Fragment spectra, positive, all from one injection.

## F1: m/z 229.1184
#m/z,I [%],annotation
84.045,100,C4H6NO+ loss of C6H11NO3
84.079,16,
85.044,7,
86.096,66,C5H12N+ loss of C5H5NO4
116.071,95,C5H10NO2+ loss of C5H7NO2
117.073,12,
118.085,10,
138.094,7,
155.113,6,
183.109,9,
Composition C10H17N2O4+; not identified further. This scan alone may not settle the call. RT 128 s.

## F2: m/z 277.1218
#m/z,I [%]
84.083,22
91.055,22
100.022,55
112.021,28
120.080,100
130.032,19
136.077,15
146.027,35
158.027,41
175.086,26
Formula candidates: C11H21N2O4S+ (62% of fragment height). Top candidate: [M+H]+ of C11H20N2O4S. Assuming C11H21N2O4S+: peaks explained: 175.086 C10H11N2O+, 158.027 C6H8NO2S+, 146.027 C5H8NO2S+, 130.032 C5H8NOS+, 120.080 C8H10N+, 112.021 C5H6NS+, 100.022 C4H6NS+, 91.055 C7H7+. RT 129 s.

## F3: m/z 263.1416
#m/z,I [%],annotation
84.082,30,C5H10N+ loss of C6H13NO3S
86.097,100,C5H12N+ loss of C6H11NO3S
98.975,9,
104.054,8,C4H10NS+ loss of C7H13NO3
120.081,12,C8H10N+ loss of C3H13NO3S
130.085,15,
157.134,14,C8H17N2O+ loss of C3H6O2S
167.082,56,C8H11N2O2+ loss of C3H12OS
178.093,8,
195.074,14,
Best ion formula, uncertain: C11H23N2O3S+. Likely class: Carboxylic acids and derivatives. RT 129 s.

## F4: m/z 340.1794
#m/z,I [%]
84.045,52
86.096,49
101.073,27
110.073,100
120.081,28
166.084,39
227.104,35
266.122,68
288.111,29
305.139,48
Low-mass fragments fit 120.081 C8H10N+, 86.096 C5H12N+, 84.045 C4H6NO+. Commonly read as 120.081 (phenylalanine immonium), 86.096 (leucine or isoleucine immonium), 84.045 (glutamate or glutamine fragment), though other structures fit. RT 130 s.

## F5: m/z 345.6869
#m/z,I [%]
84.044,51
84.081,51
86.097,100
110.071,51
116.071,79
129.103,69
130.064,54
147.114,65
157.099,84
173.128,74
Low-mass fragments fit 130.064 C9H8N+, 129.103 C6H13N2O+, 116.071 C5H10NO2+, 110.071 C5H8N3+, 86.097 C5H12N+, 84.081 C5H10N+, 84.044 C4H6NO+. Commonly read as 130.064 (indole methylene), 110.071 (histidine immonium), 86.097 (leucine or isoleucine immonium), though other structures fit. RT 130 s.

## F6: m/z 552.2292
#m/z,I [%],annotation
86.057,16,
102.054,15,
110.073,34,
129.103,62,C6H13N2O+
136.075,93,C8H10NO+
159.076,17,C6H11N2O3+
189.095,15,
203.102,100,C8H15N2O4+
282.120,17,
322.075,13,
Ion C24H34N5O10+, likely [M+H]+ of C24H33N5O10; structure open. This scan alone may not settle the call. RT 131 s.
Chance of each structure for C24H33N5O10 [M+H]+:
  CC(NC(=O)C(N)CC(=O)O)C(=O)NC(Cc1ccc(O)cc1)C(=O)N1CCCC1C(=O)NC(CO)C(=O)O: 44%
  something else: 56%

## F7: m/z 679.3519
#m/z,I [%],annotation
110.070,40,
129.104,23,
155.091,28,
244.133,33,C15H18NO2+
266.125,72,C11H16N5O3+
305.131,37,
323.149,44,
408.233,48,
436.231,77,
679.352,100,C29H47N10O9+ (precursor)
Best ion formula, uncertain: C29H47N10O9+. RT 132 s.
Chance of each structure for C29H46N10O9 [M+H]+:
  CC(C)CC(NC(=O)CNC(=O)C(CCC(N)=O)NC(=O)C(N)Cc1cnc[nH]1)C(=O)N1CCCC1C(=O)NC(CCC(N)=O)C(=O)O: 22%
  something else: 78%

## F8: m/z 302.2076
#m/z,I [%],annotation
84.044,13,C4H6NO+
84.082,27,
86.062,10,
86.096,100,C5H12N+
110.071,15,C5H8N3+ loss of C9H20O4
113.071,12,C5H9N2O+ loss of C9H19NO3
120.081,13,C8H10N+ loss of C6H18N2O4
129.102,23,C6H13N2O+ loss of C8H15NO3
132.084,10,
156.077,11,C6H10N3O2+ loss of C8H18O2
Best ion formula, uncertain: C14H28N3O4+. RT 132 s.
Chance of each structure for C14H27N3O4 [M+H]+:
  Leu-Gly-Ile, CCC(C)C(NC(=O)CNC(=O)C(N)CC(C)C)C(=O)O: 14%
  Ile-Gly-Ile, CCC(C)C(N)C(=O)NCC(=O)NC(C(=O)O)C(C)CC: 10%
  Leu-Ile-Gly, CCC(C)C(NC(=O)C(N)CC(C)C)C(=O)NCC(=O)O: 9%
  CC(C)CC(N)C(=O)NCC(=O)NC(CC(C)C)C(=O)O: 5%
  something else: 62%

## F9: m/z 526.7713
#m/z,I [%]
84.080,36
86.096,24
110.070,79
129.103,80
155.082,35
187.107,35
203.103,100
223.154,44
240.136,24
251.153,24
Low-mass fragments fit 129.103 C6H13N2O+, 86.096 C5H12N+, 84.080 C5H10N+. Commonly read as 86.096 (leucine or isoleucine immonium), 84.080 (lysine or pipecolate immonium), though other structures fit. RT 134 s.

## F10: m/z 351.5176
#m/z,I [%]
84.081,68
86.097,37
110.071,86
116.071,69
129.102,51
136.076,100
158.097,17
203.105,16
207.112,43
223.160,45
Low-mass fragments fit 136.076 C8H10NO+, 116.071 C5H10NO2+, 110.071 C5H8N3+, 86.097 C5H12N+, 84.081 C5H10N+. Commonly read as 136.076 (tyrosine immonium), 110.071 (histidine immonium), 86.097 (leucine or isoleucine immonium), though other structures fit. RT 134 s.

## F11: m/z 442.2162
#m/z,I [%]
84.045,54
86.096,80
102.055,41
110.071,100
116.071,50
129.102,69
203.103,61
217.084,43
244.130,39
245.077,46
Low-mass fragments fit 116.071 C5H10NO2+, 110.071 C5H8N3+, 102.055 C4H8NO2+, 86.096 C5H12N+, 84.045 C4H6NO+. Commonly read as 110.071 (histidine immonium), 86.096 (leucine or isoleucine immonium), 84.045 (glutamate or glutamine fragment), though other structures fit. RT 141 s.

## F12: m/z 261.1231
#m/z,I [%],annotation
91.055,9,C7H7+ loss of C7H10N2O3
98.060,12,C5H8NO+ loss of C9H9NO2
107.049,46,C7H7O+ loss of C7H10N2O2
113.071,8,C5H9N2O+ loss of C9H8O2
116.071,19,C5H10NO2+ loss of C9H7NO
119.049,8,C8H7O+ loss of C6H10N2O2
120.081,100,C8H10N+ loss of C6H7NO3
136.075,69,C8H10NO+ loss of C6H7NO2
154.074,21,C7H10N2O2+•
155.081,15,
Likely cyclo(tyrosyl-prolyl), O=C1NC(Cc2ccc(O)cc2)C(=O)N2CCCC12 or a close isomer (C14H16N2O3, [M+H]+). RT 146 s.
Chance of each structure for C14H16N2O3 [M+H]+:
  cyclo(tyrosyl-prolyl), O=C1NC(Cc2ccc(O)cc2)C(=O)N2CCCC12: 85%
  O=C1NC2CCCN(C2=O)C1Cc1ccc(O)cc1: 5%
  something else: 10%

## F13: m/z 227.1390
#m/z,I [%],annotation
86.060,98,C4H8NO+ loss of C7H11NO2
86.097,34,C5H12N+ loss of C6H7NO3
114.055,26,C5H8NO2+ loss of C6H11NO
125.072,19,
136.112,30,C9H14N+ loss of C2H5NO3
170.069,16,C7H10N2O3+•
183.092,100,
199.146,23,
212.035,44,
227.139,82,C11H19N2O3+ (precursor)
Composition C11H19N2O3+; not identified further. This scan alone may not settle the call. RT 149 s.
Chance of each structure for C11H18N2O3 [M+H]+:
  cyclo(L-Leu-L-4-Hyp), CC(C)CC1NC(=O)C2CC(O)CN2C1=O: 31%
  cyclo(2-Hydroxy-Pro-Leu), CC(C)CC1NC(=O)C2(O)CCCN2C1=O: 10%
  Staphyloamide A, CCC(C)C1NC(=O)C2(O)CCCN2C1=O: 8%
  something else: 51%

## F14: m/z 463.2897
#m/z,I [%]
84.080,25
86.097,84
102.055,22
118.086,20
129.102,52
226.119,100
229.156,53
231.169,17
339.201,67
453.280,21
Low-mass fragments fit 118.086 C5H12NO2+, 102.055 C4H8NO2+, 86.097 C5H12N+, 84.080 C5H10N+. Commonly read as 86.097 (leucine or isoleucine immonium), 84.080 (lysine or pipecolate immonium), though other structures fit. RT 157 s.

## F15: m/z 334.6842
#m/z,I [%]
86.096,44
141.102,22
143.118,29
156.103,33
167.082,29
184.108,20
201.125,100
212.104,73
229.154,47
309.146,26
Low-mass fragments fit 86.096 C5H12N+. Commonly read as 86.096 (leucine or isoleucine immonium), though other structures fit. RT 157 s.

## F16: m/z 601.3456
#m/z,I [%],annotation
86.096,39,C5H12N+
211.145,37,C11H19N2O2+
212.130,41,C14H16N2+•
229.097,58,C13H13N2O2+
230.139,100,C11H20NO4+
261.162,41,
291.172,40,C16H23N2O3+
309.182,78,C16H25N2O4+
517.305,38,C27H41N4O6+ loss of CH8O4
565.321,38,C28H45N4O8+ loss of 2 H2O
Ion C28H49N4O10+, likely [M+H]+ of C28H48N4O10; structure open. RT 158 s.

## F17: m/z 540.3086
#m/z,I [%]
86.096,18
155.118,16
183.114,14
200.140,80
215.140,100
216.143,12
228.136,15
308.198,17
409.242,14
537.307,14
Low-mass fragments fit 155.118 C8H15N2O+, 86.096 C5H12N+. Commonly read as 86.096 (leucine or isoleucine immonium), though other structures fit. RT 159 s.

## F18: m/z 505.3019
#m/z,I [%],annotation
86.096,24,C5H12N+
136.076,56,C8H10NO+
137.078,8,
183.151,7,
226.118,5,C10H16N3O3+
229.155,100,C11H21N2O3+
230.111,6,
230.159,13,
249.160,14,C14H21N2O2+
Tentatively CCC(C)C(NC(=O)C1CCCN1C(=O)C(NC(=O)C(N)Cc1ccc(O)cc1)C(C)CC)C(=O)O or a related isomer (C26H40N4O6, [M+H]+). RT 163 s.
Chance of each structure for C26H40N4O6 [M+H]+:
  CCC(C)C(NC(=O)C1CCCN1C(=O)C(NC(=O)C(N)Cc1ccc(O)cc1)C(C)CC)C(=O)O: 38%
  CCC(C)C(NC(=O)C1CCCN1C(=O)C(CC(C)C)NC(=O)C(N)Cc1ccc(O)cc1)C(=O)O (in silico): 3%
  CCC(C)C(NC(=O)C(N)Cc1ccc(O)cc1)C(=O)N1CCCC1C(=O)NC(CC(C)C)C(=O)O (in silico): 3%
  something else: 56%

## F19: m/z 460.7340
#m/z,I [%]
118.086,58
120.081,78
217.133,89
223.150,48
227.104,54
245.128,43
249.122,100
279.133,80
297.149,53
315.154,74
Low-mass fragments fit 120.081 C8H10N+, 118.086 C5H12NO2+. Commonly read as 120.081 (phenylalanine immonium), though other structures fit. RT 164 s.

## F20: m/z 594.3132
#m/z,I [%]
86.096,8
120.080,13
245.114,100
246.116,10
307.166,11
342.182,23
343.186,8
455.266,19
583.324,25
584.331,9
Low-mass fragments fit 120.080 C8H10N+, 86.096 C5H12N+. RT 170 s.

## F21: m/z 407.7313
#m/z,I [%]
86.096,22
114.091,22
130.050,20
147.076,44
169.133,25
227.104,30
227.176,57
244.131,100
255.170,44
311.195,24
Low-mass fragments fit 147.076 C5H11N2O3+, 130.050 C5H8NO3+, 86.096 C5H12N+. Commonly read as 86.096 (leucine or isoleucine immonium), though other structures fit. RT 170 s.

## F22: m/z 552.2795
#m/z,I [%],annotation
116.071,11,C5H10NO2+
120.081,9,C8H10N+
136.076,13,C8H10NO+
230.115,13,C12H17NNaO2+
233.127,11,C11H18N2NaO2+
296.138,10,
342.144,13,
439.197,75,
440.199,17,
552.279,100,C27H39N5NaO6+ (precursor)
Tentatively CCC(C)C(NC(=O)C1CCCN1C(=O)C(Cc1ccccc1)NC(=O)C1CCCN1C(=O)CN)C(=O)O or a related isomer (C27H39N5O6, [M+Na]+). RT 171 s.
Chance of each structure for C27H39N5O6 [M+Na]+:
  CCC(C)C(NC(=O)C1CCCN1C(=O)C(Cc1ccccc1)NC(=O)C1CCCN1C(=O)CN)C(=O)O: 11%
  CC(C)CC(NC(=O)C1CCCN1C(=O)C(Cc1ccccc1)NC(=O)C1CCCN1C(=O)CN)C(=O)O: 5%
  something else: 84%

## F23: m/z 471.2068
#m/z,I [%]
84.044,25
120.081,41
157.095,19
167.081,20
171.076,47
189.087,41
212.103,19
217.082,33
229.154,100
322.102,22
Low-mass fragments fit 171.076 C7H11N2O3+, 120.081 C8H10N+, 84.044 C4H6NO+. Commonly read as 120.081 (phenylalanine immonium), 84.044 (glutamate or glutamine fragment), though other structures fit. RT 172 s.

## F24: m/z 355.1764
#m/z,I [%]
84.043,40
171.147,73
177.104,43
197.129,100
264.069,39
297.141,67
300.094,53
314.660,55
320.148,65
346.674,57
Best ion formula, uncertain: C19H23N4O3+. This scan alone may not settle the call. Much of the strong signal is not assigned to this ion. RT 174 s.

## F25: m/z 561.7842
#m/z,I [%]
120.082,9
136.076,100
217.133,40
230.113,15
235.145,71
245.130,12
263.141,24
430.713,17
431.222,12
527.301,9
Low-mass fragments fit 136.076 C8H10NO+, 120.082 C8H10N+. Commonly read as 136.076 (tyrosine immonium), though other structures fit. RT 175 s.

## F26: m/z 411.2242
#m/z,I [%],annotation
167.080,25,
169.135,76,
195.078,19,
197.129,38,C10H17N2O2+
213.088,32,C9H13N2O4+ loss of C10H18N2O2
215.138,100,C10H19N2O3+ loss of C9H12N2O3
241.082,28,C10H13N2O5+ loss of C9H18N2O
367.235,35,C18H31N4O4+ loss of CO2
368.239,24,
409.207,22,
Best ion formula, uncertain: C19H31N4O6+. This scan alone may not settle the call. RT 176 s.

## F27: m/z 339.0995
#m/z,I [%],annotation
100.022,32,C4H6NS+
120.080,15,C8H10N+
146.027,100,C5H8NO2S+ loss of C10H11NO3
194.123,9,
195.075,10,C9H11N2O3+ loss of C6H8O2S
250.985,8,
255.880,8,
294.110,9,
306.161,8,
309.083,10,
Ion C15H19N2O5S+, likely [M+H]+ of C15H18N2O5S; structure open. This scan alone may not settle the call. RT 177 s.

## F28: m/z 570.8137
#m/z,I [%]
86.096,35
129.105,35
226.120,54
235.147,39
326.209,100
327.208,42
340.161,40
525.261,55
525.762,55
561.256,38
Low-mass fragments fit 86.096 C5H12N+. Commonly read as 86.096 (leucine or isoleucine immonium), though other structures fit. RT 178 s.

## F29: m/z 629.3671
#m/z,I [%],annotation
86.097,46,C5H12N+
120.081,42,C8H10N+
127.086,33,C6H11N2O+
129.104,25,
155.082,79,C7H11N2O2+
183.149,100,C10H19N2O+
211.145,59,C11H19N2O2+
215.141,31,C13H17N3+•
284.139,29,C16H18N3O2+
328.220,50,C11H30N5O6+
Best ion formula, uncertain: C32H49N6O7+. This scan alone may not settle the call. RT 179 s.
Chance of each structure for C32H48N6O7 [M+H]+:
  CCC(C)C(NC(=O)C1CCCN1C(=O)C(Cc1ccccc1)NC(=O)C1CCCN1C(=O)CN)C(=O)NC(C(=O)O)C(C)C: 15%
  something else: 85%

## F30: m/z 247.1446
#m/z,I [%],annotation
91.053,17,
98.058,11,
103.054,21,C8H7+ loss of C6H12N2O2
113.035,17,C4H5N2O2+ loss of C10H14
120.081,100,C8H10N+ loss of C6H9NO2
121.083,22,
142.078,10,
156.093,18,C12H12+•
171.108,8,
174.128,45,C12H16N+ loss of C2H3NO2
Best ion formula, uncertain: C14H19N2O2+. RT 182 s.

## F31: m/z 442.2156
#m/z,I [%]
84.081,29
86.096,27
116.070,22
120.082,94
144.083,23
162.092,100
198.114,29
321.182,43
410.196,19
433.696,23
Low-mass fragments fit 120.082 C8H10N+, 116.070 C5H10NO2+, 86.096 C5H12N+, 84.081 C5H10N+. Commonly read as 120.082 (phenylalanine immonium), 86.096 (leucine or isoleucine immonium), 84.081 (lysine or pipecolate immonium), though other structures fit. RT 183 s.

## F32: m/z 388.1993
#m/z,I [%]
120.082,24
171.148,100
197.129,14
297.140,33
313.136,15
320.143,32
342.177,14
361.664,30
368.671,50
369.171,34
Low-mass fragments fit 120.082 C8H10N+. Commonly read as 120.082 (phenylalanine immonium), though other structures fit. RT 187 s.

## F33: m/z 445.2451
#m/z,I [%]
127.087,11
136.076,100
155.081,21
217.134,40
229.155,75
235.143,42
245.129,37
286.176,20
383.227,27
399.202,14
Neutral losses: C2H6O to 399.202. Low-mass fragments fit 127.087 C6H11N2O+. Formula candidates: C23H33N4O5+ (87% of fragment height). RT 187 s.

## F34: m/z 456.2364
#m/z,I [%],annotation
86.096,10,C5H12N+
136.076,100,C8H10NO+
137.078,13,
199.113,8,C14H15O+
217.131,11,
235.145,58,C11H24O3P+
236.149,13,
263.139,17,
325.177,8,C14H30O6P+ loss of C5H9NO3
439.187,9,
Best ion formula, uncertain: C19H39NO9P+. The call may need more than this one scan. RT 188 s.

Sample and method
Organism: Olsenella sp. oral taxon 809
Instrument: maXis
This injection: medium: reinforced clostridial medium with bile salts; method: polar C18 reverse phase, positive ESI, maXis Q-ToF; strain: Olsenella sp. F0356; material: bacterial culture; time: 72 h anaerobic incubation; extract: methanol
Project: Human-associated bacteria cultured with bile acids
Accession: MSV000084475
